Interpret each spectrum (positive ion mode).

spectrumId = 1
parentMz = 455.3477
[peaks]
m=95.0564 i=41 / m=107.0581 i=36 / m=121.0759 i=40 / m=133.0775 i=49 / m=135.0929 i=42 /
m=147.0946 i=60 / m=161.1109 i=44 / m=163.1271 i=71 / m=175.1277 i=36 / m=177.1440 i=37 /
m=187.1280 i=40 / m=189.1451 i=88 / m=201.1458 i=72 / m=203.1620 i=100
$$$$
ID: Small ions: 121.0759 C7H9N2+. No confident formula. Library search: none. RT = 5.1 min

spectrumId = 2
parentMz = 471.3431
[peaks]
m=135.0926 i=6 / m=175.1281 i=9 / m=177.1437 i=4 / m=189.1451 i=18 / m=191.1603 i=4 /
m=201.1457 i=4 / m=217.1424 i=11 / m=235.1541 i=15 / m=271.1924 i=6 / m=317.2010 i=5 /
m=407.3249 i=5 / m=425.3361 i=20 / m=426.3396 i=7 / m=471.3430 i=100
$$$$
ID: Precursor loses CH2O2 to 425.3361. No confident formula. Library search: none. RT = 5.1 min

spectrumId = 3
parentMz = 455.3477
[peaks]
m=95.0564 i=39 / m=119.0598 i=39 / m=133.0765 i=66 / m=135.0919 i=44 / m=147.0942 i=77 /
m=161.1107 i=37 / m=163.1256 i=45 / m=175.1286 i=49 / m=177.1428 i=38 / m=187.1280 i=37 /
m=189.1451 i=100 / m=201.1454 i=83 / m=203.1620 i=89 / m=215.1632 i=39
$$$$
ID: Small ions: 135.0919 C8H11N2+, 133.0765 C8H9N2+. No confident formula. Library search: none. RT = 5.1 min

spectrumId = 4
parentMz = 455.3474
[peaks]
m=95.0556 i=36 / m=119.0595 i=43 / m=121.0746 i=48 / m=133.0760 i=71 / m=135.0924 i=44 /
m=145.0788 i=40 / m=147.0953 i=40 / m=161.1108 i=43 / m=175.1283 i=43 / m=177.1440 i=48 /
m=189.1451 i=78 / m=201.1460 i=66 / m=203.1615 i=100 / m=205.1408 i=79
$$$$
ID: Small ions: 133.0760 C8H9N2+. No confident formula. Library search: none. RT = 5.2 min

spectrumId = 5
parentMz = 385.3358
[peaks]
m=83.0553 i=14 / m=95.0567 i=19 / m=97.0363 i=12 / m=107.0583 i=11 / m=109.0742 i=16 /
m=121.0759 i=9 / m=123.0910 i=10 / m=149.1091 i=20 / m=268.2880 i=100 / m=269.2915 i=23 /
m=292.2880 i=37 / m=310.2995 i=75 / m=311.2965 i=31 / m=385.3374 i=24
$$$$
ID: Small ions: 121.0759 C7H9N2+. No confident formula. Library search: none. RT = 5.5 min

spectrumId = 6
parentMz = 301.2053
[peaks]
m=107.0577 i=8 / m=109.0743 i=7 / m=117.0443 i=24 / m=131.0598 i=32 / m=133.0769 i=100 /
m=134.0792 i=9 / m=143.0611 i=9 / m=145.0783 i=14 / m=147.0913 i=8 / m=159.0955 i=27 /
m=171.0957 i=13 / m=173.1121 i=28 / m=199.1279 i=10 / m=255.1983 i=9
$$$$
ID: No confident formula. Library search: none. RT = 5.5 min

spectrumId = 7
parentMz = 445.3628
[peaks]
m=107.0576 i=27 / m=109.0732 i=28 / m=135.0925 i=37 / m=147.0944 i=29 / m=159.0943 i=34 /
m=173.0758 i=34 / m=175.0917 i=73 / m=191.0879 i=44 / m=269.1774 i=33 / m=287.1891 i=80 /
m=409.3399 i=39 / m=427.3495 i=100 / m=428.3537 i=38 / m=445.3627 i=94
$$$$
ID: Precursor loses 2 H2O to 409.3399. No confident formula. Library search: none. RT = 5.5 min

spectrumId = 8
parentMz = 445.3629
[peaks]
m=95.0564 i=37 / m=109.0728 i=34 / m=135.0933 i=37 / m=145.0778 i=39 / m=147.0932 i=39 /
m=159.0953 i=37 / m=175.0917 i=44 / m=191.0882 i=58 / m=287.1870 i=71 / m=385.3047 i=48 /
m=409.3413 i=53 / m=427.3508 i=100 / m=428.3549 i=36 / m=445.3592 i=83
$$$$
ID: Precursor loses H2O to 427.3508, 2 H2O to 409.3413. No confident formula. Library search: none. RT = 5.5 min

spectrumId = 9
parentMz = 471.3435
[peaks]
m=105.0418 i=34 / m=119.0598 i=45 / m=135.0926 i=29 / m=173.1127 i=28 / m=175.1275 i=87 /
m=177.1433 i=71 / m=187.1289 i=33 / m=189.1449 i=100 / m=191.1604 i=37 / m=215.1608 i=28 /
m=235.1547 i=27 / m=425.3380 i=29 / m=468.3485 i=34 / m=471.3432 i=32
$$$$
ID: Precursor loses CH2O2 to 425.3380. No confident formula. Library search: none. RT = 5.5 min

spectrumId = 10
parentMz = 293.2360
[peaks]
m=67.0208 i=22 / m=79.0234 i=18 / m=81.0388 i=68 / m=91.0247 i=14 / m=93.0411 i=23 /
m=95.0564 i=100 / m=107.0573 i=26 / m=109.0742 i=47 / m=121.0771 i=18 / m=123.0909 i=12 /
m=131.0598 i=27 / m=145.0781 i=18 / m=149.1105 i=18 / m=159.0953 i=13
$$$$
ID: No confident formula. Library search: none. RT = 5.7 min

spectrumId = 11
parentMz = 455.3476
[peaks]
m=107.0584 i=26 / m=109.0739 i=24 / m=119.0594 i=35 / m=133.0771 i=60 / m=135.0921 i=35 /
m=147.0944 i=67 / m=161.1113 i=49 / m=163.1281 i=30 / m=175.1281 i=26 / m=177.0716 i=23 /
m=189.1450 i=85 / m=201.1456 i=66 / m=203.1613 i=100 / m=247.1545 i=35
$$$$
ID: Small ions: 135.0921 C8H11N2+. No confident formula. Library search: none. RT = 5.7 min

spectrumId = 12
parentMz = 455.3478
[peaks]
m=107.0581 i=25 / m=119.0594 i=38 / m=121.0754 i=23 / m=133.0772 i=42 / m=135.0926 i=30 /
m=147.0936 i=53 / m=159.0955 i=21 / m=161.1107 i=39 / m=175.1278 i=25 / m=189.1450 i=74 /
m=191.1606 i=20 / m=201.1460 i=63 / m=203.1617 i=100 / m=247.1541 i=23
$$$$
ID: No confident formula. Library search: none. RT = 5.7 min

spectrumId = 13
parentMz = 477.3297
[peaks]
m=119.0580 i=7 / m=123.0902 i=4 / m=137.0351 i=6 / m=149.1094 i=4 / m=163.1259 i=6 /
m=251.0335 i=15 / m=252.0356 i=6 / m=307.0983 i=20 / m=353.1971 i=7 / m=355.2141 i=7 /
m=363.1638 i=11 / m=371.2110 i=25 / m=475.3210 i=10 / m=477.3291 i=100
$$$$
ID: No confident formula. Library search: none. RT = 5.8 min

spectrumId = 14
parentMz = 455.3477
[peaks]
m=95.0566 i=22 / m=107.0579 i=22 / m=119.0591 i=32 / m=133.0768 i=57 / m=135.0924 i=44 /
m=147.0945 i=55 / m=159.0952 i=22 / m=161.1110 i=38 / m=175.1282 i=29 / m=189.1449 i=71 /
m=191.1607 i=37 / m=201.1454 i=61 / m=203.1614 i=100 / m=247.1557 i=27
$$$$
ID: No confident formula. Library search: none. RT = 5.8 min

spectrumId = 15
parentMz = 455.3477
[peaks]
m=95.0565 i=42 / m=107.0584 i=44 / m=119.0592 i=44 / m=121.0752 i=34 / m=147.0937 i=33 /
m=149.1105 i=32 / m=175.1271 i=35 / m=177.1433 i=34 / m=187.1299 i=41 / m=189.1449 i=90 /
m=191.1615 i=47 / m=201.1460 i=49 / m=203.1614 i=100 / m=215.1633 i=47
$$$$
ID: No confident formula. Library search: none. RT = 5.8 min

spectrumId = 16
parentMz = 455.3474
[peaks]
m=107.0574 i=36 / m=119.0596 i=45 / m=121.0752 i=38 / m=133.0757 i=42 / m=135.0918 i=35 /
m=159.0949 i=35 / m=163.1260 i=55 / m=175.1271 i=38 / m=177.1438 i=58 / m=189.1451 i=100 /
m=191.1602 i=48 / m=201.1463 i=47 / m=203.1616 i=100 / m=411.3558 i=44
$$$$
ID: Precursor loses CO2 to 411.3558. Small ions: 135.0918 C8H11N2+, 133.0757 C8H9N2+. No confident formula. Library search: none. RT = 5.9 min

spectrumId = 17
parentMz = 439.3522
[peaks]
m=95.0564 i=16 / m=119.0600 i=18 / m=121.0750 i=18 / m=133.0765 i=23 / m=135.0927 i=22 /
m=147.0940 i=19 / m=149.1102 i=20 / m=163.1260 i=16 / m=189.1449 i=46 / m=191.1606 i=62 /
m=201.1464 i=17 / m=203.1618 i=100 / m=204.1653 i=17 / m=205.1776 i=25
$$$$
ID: Small ions: 133.0765 C8H9N2+, 119.0600 C7H7N2+. No confident formula. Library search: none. RT = 5.9 min

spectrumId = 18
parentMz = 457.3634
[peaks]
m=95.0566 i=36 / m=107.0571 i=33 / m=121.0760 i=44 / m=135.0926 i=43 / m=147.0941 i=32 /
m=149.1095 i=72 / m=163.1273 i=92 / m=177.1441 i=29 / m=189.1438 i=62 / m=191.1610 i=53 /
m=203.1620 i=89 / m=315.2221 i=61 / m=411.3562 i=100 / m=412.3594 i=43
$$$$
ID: Precursor loses CH2O2 to 411.3562. Small ions: 121.0760 C7H9N2+. No confident formula. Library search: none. RT = 5.9 min

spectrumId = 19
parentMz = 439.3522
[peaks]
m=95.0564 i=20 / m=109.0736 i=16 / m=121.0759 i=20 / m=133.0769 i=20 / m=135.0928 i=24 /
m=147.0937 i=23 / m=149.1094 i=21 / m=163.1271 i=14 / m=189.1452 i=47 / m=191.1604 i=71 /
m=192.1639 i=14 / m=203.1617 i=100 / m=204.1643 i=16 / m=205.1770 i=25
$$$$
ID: Small ions: 121.0759 C7H9N2+. No confident formula. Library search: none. RT = 6.0 min

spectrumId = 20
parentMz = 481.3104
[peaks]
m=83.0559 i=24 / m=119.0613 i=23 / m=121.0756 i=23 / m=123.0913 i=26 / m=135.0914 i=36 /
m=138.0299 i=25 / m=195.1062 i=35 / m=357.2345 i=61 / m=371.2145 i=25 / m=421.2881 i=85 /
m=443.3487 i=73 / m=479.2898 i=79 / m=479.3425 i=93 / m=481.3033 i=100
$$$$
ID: Precursor loses C2H4O2 to 421.2881. Small ions: 138.0299 C5H4N3O2+, 135.0914 C8H11N2+, 123.0913 C7H11N2+, 121.0756 C7H9N2+. No confident formula. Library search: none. RT = 6.1 min

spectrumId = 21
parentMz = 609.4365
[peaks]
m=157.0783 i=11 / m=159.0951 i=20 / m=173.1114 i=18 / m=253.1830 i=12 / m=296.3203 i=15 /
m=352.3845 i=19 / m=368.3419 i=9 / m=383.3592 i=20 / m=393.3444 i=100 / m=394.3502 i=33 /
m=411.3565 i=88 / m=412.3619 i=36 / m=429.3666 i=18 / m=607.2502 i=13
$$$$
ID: Tentative composition C35H61O8+. This ion alone may not settle the call. RT = 6.1 min

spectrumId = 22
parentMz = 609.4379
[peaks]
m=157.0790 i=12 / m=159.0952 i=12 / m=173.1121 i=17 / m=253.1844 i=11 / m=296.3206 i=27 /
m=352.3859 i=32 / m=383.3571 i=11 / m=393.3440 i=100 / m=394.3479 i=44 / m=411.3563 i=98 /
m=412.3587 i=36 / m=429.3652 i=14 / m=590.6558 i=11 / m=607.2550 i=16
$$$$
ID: Tentative composition C35H61O8+. This ion alone may not settle the call. RT = 6.2 min

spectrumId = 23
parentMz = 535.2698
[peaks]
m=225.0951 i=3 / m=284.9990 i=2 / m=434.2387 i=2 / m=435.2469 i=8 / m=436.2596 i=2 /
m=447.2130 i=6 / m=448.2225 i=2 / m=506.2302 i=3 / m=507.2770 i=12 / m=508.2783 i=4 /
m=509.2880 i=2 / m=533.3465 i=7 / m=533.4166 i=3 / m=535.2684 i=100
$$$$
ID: Tentative composition C30H40NaO7+. A better scan would help confirm this. RT = 6.3 min

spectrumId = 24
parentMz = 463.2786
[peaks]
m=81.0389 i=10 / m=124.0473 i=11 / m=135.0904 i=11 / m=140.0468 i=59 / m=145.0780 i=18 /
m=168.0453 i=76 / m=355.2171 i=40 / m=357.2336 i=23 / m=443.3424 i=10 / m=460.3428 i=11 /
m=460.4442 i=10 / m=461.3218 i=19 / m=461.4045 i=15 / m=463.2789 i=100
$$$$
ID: No confident formula. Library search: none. RT = 6.3 min

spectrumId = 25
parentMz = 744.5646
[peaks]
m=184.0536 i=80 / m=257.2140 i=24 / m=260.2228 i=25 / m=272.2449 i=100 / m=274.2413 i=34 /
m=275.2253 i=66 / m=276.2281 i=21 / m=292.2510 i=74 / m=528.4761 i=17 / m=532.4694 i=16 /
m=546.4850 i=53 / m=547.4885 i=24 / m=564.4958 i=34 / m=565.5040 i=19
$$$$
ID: Tentative composition C41H78NO10+. RT = 6.4 min

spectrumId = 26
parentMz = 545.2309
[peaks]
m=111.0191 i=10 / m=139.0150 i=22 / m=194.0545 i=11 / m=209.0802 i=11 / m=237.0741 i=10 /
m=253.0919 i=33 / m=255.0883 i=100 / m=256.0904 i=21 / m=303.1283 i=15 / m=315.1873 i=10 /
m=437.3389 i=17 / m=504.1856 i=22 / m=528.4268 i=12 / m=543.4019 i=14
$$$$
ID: Small ions: 111.0191 C4H3N2O2+. No confident formula. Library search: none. RT = 6.5 min

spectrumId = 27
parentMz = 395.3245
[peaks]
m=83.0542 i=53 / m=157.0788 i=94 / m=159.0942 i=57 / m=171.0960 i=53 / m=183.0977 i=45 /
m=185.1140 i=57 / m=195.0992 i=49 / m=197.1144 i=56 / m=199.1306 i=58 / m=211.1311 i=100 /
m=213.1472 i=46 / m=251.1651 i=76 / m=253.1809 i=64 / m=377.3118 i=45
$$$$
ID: No confident formula. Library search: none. RT = 6.6 min

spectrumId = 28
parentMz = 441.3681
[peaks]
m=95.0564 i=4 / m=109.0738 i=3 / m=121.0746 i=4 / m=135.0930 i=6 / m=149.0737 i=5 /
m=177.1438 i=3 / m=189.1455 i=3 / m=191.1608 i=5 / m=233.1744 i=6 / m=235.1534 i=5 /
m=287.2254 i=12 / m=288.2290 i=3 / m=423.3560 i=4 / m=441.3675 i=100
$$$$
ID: Precursor loses H2O to 423.3560. No confident formula. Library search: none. RT = 6.6 min

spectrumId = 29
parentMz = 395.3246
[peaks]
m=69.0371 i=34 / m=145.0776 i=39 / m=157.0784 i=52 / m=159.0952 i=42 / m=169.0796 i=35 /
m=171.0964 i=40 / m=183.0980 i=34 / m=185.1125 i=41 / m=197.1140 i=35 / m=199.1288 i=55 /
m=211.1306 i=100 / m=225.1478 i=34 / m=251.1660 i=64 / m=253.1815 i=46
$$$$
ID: No confident formula. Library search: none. RT = 6.6 min

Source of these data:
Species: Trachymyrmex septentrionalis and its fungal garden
Acquired on: impact HD
Sample: extract: dichloromethane:methanol 2:1; material: fungus garden; latitude and longitude as deposited: 34.59 N, 78.45 W
Dataset: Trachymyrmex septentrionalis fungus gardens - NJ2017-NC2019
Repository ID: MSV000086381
